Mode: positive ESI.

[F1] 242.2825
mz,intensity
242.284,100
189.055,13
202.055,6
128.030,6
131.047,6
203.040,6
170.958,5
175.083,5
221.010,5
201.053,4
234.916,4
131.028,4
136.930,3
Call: Ion formula C16H36N+; adduct and structure open. A better scan would help confirm this. Elutes at 7.5 min.

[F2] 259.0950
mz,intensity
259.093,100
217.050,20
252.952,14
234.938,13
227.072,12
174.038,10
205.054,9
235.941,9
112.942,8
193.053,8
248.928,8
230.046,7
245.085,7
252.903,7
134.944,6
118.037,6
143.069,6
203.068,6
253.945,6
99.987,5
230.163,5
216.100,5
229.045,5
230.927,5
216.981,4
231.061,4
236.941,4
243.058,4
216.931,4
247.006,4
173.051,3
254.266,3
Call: Best ion formula, uncertain: C15H15O4+. Elutes at 7.5 min.

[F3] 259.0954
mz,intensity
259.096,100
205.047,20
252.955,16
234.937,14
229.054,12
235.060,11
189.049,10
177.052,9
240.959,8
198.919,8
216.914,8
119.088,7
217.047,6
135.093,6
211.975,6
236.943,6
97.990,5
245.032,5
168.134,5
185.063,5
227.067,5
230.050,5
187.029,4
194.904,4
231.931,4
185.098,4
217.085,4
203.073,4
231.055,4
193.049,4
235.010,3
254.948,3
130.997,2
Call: Best ion formula, uncertain: C15H15O4+. Elutes at 7.5 min.

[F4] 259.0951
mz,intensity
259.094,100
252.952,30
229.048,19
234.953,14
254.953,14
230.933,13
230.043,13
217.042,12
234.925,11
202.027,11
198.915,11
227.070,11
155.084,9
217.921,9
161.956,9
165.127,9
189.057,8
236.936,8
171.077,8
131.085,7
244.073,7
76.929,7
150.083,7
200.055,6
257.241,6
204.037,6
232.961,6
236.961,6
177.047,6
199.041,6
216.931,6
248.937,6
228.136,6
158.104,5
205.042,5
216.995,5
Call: Best ion formula, uncertain: C15H15O4+. Elutes at 7.5 min.

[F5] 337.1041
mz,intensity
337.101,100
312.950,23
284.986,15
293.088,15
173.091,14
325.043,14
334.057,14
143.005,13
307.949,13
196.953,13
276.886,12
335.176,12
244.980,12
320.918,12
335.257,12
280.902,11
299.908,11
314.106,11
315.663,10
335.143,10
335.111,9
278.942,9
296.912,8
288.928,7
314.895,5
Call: Best ion formula, uncertain: C18H18NaO5+. This ion alone may not settle the call. Some main peaks are unassigned, so the spectrum may be mixed. Elutes at 7.7 min.

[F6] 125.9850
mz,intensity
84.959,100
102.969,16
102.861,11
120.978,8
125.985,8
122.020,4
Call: Likely calcium adduct ion: CaC3H4NO2+. Elutes at 7.6 min.

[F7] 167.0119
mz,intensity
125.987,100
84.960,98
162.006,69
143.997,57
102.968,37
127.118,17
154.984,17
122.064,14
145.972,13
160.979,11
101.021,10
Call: Reads as inorganic or metal-containing ion. Elutes at 7.7 min.

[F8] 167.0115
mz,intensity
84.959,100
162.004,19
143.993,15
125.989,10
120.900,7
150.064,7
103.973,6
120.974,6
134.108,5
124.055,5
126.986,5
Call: Reads as inorganic or metal-containing ion. Elutes at 7.6 min.

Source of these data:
Sample origin: Citrus sinensis
MS platform: maXis 4G
Preparation in this study: Plant tissue extracted with ethanol; LC-MS on a Bruker maXis 4G QTOF, samples run in plates.
Sample: genotype: rootstock: Sour Orange; material: Roots; strain: Parson Brown; hlb disease rating: 2.5; health: Survivor
Dataset: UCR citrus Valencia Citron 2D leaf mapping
